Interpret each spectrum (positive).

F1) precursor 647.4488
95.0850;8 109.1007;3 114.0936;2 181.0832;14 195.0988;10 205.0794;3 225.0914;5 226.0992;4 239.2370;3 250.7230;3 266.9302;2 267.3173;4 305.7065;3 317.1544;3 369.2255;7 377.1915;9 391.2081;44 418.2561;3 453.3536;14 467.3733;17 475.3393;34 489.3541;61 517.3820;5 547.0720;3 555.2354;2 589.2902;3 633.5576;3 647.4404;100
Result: Unassigned. RT 695 s.

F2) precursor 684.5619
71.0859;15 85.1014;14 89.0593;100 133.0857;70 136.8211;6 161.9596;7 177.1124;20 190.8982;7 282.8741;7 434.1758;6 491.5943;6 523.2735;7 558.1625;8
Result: [M+NH4]+ of C36H74O10; a weak lead is CCCCCCCCCCCCCCCCCCOCCOCCOCCOCCOCCOCCOCCOCCOCCO or something close to it. Likely class: Organooxygen compounds. (p = 0.65). RT 699 s.
Chance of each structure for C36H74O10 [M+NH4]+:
CCCCCCCCCCCCCCCCCCOCCOCCOCCOCCOCCOCCOCCOCCOCCO (0.65)
not listed (0.35)
Peaks:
71.0859 C5H11+
85.1014 C6H13+

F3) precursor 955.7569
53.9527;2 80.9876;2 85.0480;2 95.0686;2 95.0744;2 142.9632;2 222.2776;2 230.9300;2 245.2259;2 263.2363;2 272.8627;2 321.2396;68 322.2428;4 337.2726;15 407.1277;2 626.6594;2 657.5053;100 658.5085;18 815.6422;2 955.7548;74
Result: Best ion formula, uncertain: C57H104NaO9+. RT 701 s.
Peaks:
321.2396 C18H34NaO3+
337.2726 C21H37O3+
955.7548 C57H104NaO9+ precursor

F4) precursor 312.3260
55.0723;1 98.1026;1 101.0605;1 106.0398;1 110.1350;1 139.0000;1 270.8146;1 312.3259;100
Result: Composition C20H42NO+; not identified further. This scan alone may not settle the call. RT 701 s.

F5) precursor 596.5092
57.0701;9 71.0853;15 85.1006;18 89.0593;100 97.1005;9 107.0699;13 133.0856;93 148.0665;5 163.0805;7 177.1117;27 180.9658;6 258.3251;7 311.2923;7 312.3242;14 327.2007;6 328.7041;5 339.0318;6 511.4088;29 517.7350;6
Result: [M+NH4]+ of C32H66O8; a weak lead is CCCCCCCCCCCCCCCCCCOCCOCCOCCOCCOCCOCCOCCO or something close to it. (p = 0.64). RT 701 s.
Chance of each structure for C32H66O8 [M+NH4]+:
CCCCCCCCCCCCCCCCCCOCCOCCOCCOCCOCCOCCOCCO (0.64)
not listed (0.36)
Peaks:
57.0701 C4H9+
71.0853 C5H11+
85.1006 C6H13+
97.1005 C7H13+
107.0699 C4H11O3+
312.3242 C20H42NO+
327.2007 C14H31O8+

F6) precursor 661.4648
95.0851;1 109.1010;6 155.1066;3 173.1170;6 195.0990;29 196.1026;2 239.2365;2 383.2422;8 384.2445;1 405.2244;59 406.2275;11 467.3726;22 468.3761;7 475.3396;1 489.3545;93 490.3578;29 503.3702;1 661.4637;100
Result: Best ion formula, uncertain: C37H66NaO8+. RT 704 s.
Peaks:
109.1010 C8H13+
173.1170 C9H17O3+
195.0990 C9H16NaO3+
383.2422 C21H35O6+
405.2244 C21H34NaO6+
467.3726 C28H51O5+ loss of C9H15NaO3
661.4637 C37H66NaO8+ precursor

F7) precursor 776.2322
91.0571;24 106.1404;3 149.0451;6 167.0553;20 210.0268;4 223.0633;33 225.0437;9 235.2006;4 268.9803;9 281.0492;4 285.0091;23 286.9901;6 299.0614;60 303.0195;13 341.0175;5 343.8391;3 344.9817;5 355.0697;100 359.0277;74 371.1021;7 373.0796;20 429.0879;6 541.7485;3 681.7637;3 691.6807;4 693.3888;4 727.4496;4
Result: Likely siloxane background ion. (p = 0.95). RT 704 s.

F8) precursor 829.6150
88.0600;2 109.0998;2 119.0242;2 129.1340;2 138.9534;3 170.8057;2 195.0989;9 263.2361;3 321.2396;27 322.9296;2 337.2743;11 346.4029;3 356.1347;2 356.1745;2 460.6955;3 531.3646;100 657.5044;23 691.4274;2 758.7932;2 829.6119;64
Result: Best ion formula, uncertain: C48H86NaO9+. RT 712 s.
Peaks:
195.0989 C9H16NaO3+
321.2396 C18H34NaO3+
829.6119 C48H86NaO9+ precursor

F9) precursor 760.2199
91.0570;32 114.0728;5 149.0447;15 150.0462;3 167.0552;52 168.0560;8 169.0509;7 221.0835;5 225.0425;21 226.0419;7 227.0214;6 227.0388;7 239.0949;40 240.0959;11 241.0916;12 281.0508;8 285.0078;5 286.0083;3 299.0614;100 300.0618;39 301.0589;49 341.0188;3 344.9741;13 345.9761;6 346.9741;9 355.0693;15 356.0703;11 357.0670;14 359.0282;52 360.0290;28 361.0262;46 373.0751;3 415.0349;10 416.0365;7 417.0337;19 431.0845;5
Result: Likely siloxane background ion. (p = 0.95). RT 723 s.

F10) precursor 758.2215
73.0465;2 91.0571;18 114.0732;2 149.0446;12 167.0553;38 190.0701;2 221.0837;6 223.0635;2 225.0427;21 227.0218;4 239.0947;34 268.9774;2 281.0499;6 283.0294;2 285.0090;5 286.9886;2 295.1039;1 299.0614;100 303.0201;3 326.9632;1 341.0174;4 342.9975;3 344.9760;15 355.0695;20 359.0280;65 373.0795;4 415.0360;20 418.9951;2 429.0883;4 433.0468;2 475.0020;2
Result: Likely siloxane background ion. (p = 0.95). RT 724 s.

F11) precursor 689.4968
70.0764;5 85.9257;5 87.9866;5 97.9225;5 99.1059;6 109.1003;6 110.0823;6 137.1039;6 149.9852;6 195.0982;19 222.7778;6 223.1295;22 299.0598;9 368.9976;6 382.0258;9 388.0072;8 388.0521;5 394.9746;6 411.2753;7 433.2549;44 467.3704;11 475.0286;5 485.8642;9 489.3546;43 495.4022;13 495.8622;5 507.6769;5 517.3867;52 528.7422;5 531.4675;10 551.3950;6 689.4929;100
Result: Best ion formula, uncertain: C39H70NaO8+. RT 728 s.
Peaks:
109.1003 C8H13+
195.0982 C9H16NaO3+
223.1295 C11H20NaO3+
433.2549 C23H38NaO6+
689.4929 C39H70NaO8+ precursor

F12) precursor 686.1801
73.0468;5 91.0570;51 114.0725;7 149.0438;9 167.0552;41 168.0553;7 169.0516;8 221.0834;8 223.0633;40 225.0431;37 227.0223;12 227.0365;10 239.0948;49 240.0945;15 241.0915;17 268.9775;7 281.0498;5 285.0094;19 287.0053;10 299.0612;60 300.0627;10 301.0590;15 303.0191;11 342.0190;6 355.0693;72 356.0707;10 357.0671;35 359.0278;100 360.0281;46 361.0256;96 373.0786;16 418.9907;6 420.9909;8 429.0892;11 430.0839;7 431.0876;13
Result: Likely siloxane background ion. (p = 0.95). RT 730 s.

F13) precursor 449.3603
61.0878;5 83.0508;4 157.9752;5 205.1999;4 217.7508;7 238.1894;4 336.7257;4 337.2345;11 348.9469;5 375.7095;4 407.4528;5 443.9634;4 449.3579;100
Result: Best ion formula, uncertain: C26H50NaO4+. Another ion of the same compound would help confirm this. RT 731 s.

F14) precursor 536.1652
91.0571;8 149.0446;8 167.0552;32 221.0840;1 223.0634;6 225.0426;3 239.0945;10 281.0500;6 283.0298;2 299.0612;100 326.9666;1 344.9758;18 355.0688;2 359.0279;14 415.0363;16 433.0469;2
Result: Likely siloxane background ion. (p = 0.95). RT 762 s.

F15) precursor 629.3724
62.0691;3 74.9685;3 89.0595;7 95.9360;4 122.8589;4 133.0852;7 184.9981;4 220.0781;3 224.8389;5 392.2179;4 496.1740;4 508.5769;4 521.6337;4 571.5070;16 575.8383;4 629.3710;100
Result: Best ion formula, uncertain: C38H55NaO4P+. Another ion of the same compound would help confirm this. RT 770 s.

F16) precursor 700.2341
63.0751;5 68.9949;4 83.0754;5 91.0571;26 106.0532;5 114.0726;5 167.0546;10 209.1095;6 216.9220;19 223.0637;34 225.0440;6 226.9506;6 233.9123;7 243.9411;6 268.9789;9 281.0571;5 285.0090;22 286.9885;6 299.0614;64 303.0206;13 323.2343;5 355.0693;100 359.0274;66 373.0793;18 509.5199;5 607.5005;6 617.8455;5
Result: Likely siloxane background ion. (p = 0.95). RT 780 s.

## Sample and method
Mass spectrometer: LTQ Orbitrap Elite
Sample metadata: run type: blank; method: LC-MS/MS positive mode, LTQ Orbitrap Elite
Project: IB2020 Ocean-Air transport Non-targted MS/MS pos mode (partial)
